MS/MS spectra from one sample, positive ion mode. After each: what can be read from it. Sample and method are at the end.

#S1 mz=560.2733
217.117 100 C9H17N2O4+
231.097 50 C9H15N2O5+
203.101 24
204.104 9
218.120 8
70.066 6 C4H8N+
232.099 6
185.088 5
330.200 5
140.072 4 C7H10NO2+
148.062 4
245.108 4
168.071 4
219.120 3
360.189 3
86.096 2
317.177 2
316.154 2
156.087 2
199.109 2
159.075 2
185.169 2
418.231 2
187.160 2
344.177 2
126.052 1
301.165 1
306.074 1
307.101 1
326.193 1
195.105 1
112.038 1
141.066 1
209.052 1
269.139 1
310.057 1
Assignment: [M+H]+ of C27H37N5O8; a weak lead is CC(N)C(=O)N1CCCC1C(=O)NC(Cc1ccccc1)C(=O)N1CCCC1C(=O)NC(CCC(=O)O)C(=O)O or something close to it. This scan alone may not settle the call. (p = 0.67). RT 126 s.
Candidates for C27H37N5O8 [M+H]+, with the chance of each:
- CC(N)C(=O)N1CCCC1C(=O)NC(Cc1ccccc1)C(=O)N1CCCC1C(=O)NC(CCC(=O)O)C(=O)O, p=0.67
- not listed, p=0.33

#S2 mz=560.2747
217.117 100
231.096 51
203.101 26
218.122 10
245.115 8
185.092 7 C8H13N2O3+
169.093 5
159.083 4
140.073 4
232.099 4
204.105 3
330.198 3
70.069 3
229.110 3
360.188 3
213.089 2
283.135 2
351.205 2
167.072 2
209.079 2
120.077 2
407.480 2
403.117 2
195.081 2
275.074 2
397.175 2
126.066 2
170.101 2
265.070 2
298.119 2
157.084 2
215.110 2
246.109 2
320.046 2
513.777 2
532.276 2
Assignment: [M+H]+ of C27H37N5O8; a weak lead is CC(N)C(=O)N1CCCC1C(=O)NC(Cc1ccccc1)C(=O)N1CCCC1C(=O)NC(CCC(=O)O)C(=O)O or something close to it. This scan alone may not settle the call. (p = 0.66). RT 128 s.
Candidates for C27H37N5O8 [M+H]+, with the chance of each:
- CC(N)C(=O)N1CCCC1C(=O)NC(Cc1ccccc1)C(=O)N1CCCC1C(=O)NC(CCC(=O)O)C(=O)O, p=0.66
- not listed, p=0.34

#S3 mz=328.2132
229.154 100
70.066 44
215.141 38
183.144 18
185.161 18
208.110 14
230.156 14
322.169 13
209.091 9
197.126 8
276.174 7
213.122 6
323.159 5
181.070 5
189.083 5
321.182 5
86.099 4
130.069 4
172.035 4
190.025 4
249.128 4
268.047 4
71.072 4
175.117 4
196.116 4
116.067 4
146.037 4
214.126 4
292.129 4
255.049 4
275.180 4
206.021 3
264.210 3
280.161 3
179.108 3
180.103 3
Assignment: Tentative composition C17H30NO5+. The call may need more than this one scan. Some main peaks are unassigned, so the spectrum may be mixed. RT 128 s.

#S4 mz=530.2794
229.154 100 C14H22NaO+
286.177 31
155.082 29
383.226 12
302.163 11
347.193 9
127.084 8
230.154 7
217.123 7 C14H17O2+
238.077 7
70.061 7
245.123 6
512.552 6
343.698 6
274.156 6
318.134 6
226.152 5
261.132 5
284.138 5
287.168 5
393.208 5
77.886 5
481.226 5
287.086 5
303.149 5
341.244 5
345.129 5 C17H22NaO6+
224.077 4 C7H14NO7+
234.120 4
326.186 4
420.189 4
126.095 4
313.208 4
355.172 4
440.244 4
173.099 4
Assignment: Tentative composition C27H41NNaO8+. The call may need more than this one scan. (p = 0.66). RT 149 s.
Candidates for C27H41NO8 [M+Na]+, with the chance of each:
- CC(=O)OC(C)C=CC(=O)NC1CC(C)C(CC=C(C)C=CC2OC(C)(O)CC3(CO3)C2O)OC1C, p=0.17
- not listed, p=0.83

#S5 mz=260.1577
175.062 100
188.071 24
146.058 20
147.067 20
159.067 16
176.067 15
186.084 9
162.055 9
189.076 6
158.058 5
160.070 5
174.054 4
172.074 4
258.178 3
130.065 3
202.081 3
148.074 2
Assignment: Reads as calcium adduct ion (CaC14H24N2+). (p = 0.55). RT 244 s.

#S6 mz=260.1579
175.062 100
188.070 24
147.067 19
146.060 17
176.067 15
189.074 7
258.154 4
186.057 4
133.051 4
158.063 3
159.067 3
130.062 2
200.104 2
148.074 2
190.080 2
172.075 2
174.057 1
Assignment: Reads as calcium adduct ion (CaC14H24N2+). (p = 0.55). RT 252 s.

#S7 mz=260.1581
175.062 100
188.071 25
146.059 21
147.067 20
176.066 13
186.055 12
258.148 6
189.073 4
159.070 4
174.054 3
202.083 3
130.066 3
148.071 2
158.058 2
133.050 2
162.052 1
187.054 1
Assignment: Reads as calcium adduct ion (CaC14H24N2+). (p = 0.55). RT 254 s.

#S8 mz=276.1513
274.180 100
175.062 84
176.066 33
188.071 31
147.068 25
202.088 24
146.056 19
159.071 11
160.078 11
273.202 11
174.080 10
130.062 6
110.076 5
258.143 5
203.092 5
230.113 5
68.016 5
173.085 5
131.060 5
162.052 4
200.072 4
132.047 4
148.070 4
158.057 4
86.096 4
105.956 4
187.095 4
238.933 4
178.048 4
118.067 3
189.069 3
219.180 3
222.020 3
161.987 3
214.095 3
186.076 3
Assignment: Reads as calcium adduct ion (CaC14H24N2O+). (p = 0.56). RT 258 s.

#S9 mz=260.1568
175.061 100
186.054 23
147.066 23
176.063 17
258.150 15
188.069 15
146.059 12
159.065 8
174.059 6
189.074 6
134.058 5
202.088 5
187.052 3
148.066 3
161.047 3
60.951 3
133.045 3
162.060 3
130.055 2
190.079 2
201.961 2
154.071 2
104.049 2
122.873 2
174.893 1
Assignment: Reads as calcium adduct ion (CaC14H24N2+). (p = 0.55). RT 267 s.

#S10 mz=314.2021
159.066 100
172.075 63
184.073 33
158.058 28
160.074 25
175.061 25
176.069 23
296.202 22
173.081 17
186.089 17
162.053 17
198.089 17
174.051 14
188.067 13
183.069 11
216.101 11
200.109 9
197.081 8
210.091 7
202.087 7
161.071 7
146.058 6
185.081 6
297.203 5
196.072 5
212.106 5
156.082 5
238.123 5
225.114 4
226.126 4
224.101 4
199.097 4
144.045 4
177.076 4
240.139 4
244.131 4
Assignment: Reads as calcium adduct ion (CaC18H30N2+). (p = 0.51). RT 279 s.

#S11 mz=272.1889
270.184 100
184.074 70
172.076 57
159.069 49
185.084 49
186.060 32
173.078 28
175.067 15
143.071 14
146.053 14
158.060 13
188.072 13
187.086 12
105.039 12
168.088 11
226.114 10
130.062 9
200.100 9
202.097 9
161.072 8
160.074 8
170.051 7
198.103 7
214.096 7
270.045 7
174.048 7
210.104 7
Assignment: Reads as magnesium adduct ion (MgC13H27N3Na+). (p = 0.73). RT 279 s.

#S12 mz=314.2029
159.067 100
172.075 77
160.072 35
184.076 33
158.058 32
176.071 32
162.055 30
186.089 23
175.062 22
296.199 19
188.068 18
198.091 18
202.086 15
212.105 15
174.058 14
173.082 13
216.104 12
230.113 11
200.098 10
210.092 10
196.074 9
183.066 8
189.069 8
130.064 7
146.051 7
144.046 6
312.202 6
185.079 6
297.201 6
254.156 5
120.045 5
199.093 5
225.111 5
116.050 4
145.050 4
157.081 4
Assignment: Reads as calcium adduct ion (CaC18H30N2+). (p = 0.51). RT 281 s.

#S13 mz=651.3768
171.137 100 C10H19O2+
153.127 82 C10H17O+
135.116 30 C10H15+
154.127 18
171.063 10
97.065 9 C6H9O+
189.144 8
111.046 8
147.065 8 C6H11O4+
239.089 7 C12H15O5+
257.103 7 C12H17O6+
417.266 6 C25H37O5+
158.052 6
172.134 6
382.788 5
83.082 5
151.032 5
167.064 5
125.094 4 C8H13O+
154.053 4
105.072 4
149.063 4
274.176 4
96.093 4
153.058 4
321.199 4
344.157 4
429.146 4
123.120 4
157.053 4
340.678 4
110.109 4
275.115 4
359.283 4
93.068 4
221.081 4
Assignment: Tentative composition C35H55O11+. (p = 0.55). RT 290 s.

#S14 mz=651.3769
153.126 100 C10H17O+
171.137 96 C10H19O2+
135.115 23 C10H15+
239.093 21 C12H15O5+
172.137 15
171.066 9 C8H11O4+
153.054 9 C8H9O3+
95.083 8
154.132 8
293.125 8 C12H21O8+
111.079 7 C7H11O+
189.150 7 C10H21O3+
359.279 6 C20H39O5+
97.065 6 C6H9O+
157.052 6
129.052 5
201.072 5
213.071 4
289.868 4
308.018 4
202.088 4
115.071 3
181.161 3
85.030 3
341.268 3
141.051 3
275.101 3
113.065 3
148.062 3
196.072 3
207.156 3
173.141 2
240.087 2
189.066 2
195.055 2
317.134 2
Assignment: Tentative composition C35H55O11+. This scan alone may not settle the call. (p = 0.77). RT 292 s.

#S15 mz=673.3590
381.258 100 C20H38NaO5+
315.102 92
503.245 40
527.311 29
85.027 22
382.261 20
211.125 17
537.216 14
528.314 12
158.997 11
409.165 9
504.250 9
286.168 9
373.141 9
358.192 8
169.045 7
391.161 7
333.120 7 C14H21O9+
263.042 7 C9H11O9+
335.129 7
187.055 6
415.159 6
519.214 6 C25H36NaO10+
543.283 6
287.123 6 C15H20NaO4+
334.121 6
191.025 6
83.048 5
357.193 5 C18H29O7+
538.234 5
561.298 5 C29H46NaO9+
245.026 5
520.207 5
173.015 4
124.994 4
571.289 4
Assignment: Tentative composition C35H54NaO11+. Another ion of the same compound would help confirm this. (p = 0.55). RT 294 s.

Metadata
Source: Pseudomonas aeruginosa
Instrument: microTOF LC
Extract: ethyl acetate/methanol
Genotype: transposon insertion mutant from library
Strain: PA14
Project: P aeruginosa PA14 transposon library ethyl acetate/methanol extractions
